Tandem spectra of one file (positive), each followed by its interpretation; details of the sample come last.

dict(spectrum="S1", precursor_charge="1+", precursor=574.3808, peak_list={59.0492: (76, "C3H7O+"), 84.0806: (64, "C5H10N+"), 89.0594: (87, "C4H9O2+"), 103.0388: (118, "C4H7O3+"), 103.0747: (295, "C5H11O2+"), 117.0546: (155, "C5H9O3+"), 129.0905: (999, "C7H13O2+"), 131.0699: (86, "C6H11O3+"), 133.0854: (90, "C6H13O3+"), 143.1062: (554, "C8H15O2+"), 252.9861: 80, 417.2301: (70, "C17H37O11+"), 431.2149: 87, 449.2204: 136})
Annotation: Ion formula probably C26H56NO12+. Confidence 0.59. tR 420 s.
Candidates for C26H52O12 [M+NH4]+, with the chance of each: CCC(C)C(=O)OCCOCCOCCOCCOCCOCCOCCOCCOCCOCCOC, p=14%; C=CCOCCOCCOCCOCCOCCOCCOCCOCCOCCOCCOCCOC, p=3%; something else, p=83%

dict(spectrum="S2", precursor_charge="1+", precursor=500.2763, peak_list={117.0543: (44, "C5H9O3+"), 129.0907: (123, "C7H13O2+"), 131.0700: (86, "C6H11O3+"), 145.0855: 21, 182.0808: (40, "C9H12NO3+"), 194.1172: (999, "C11H16NO2+"), 317.1854: (433, "C18H25N2O3+"), 375.1908: (381, "C20H27N2O5+")})
Annotation: Ion formula probably C27H38N3O6+. Confidence 0.51. tR 421 s.

dict(spectrum="S3", precursor_charge="1+", precursor=632.4590, peak_list={83.0850: (105, "C6H11+"), 89.0591: (302, "C4H9O2+"), 97.1007: (162, "C7H13+"), 101.0590: (211, "C5H9O2+"), 115.0746: (148, "C6H11O2+"), 117.0537: (111, "C5H9O3+"), 125.0954: (174, "C8H13O+"), 131.0698: (999, "C6H11O3+"), 133.0855: (442, "C6H13O3+"), 143.1061: (115, "C8H15O2+"), 157.1215: (98, "C9H17O2+"), 169.1217: (88, "C10H17O2+"), 177.1110: (109, "C8H17O4+"), 507.2282: 117})
Annotation: C30H66NO12+; most likely C30H62O12 as [M+NH4]+. No structure assigned. This scan alone may not settle the call. Confidence 0.75. tR 422 s.

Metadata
Source given for the study: environmental samples
Mass spectrometer: LTQ Orbitrap Elite
Preparation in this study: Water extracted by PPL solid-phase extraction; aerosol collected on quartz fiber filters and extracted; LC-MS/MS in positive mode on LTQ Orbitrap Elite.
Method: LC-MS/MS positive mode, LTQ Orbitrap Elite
Extract: PPL solid-phase extraction
Setting: river water (Tijuana River)
Material: seawater or river water
Site: Tijuana River
Latitude and longitude as deposited: 32.55 N, 117.08 W
Dataset: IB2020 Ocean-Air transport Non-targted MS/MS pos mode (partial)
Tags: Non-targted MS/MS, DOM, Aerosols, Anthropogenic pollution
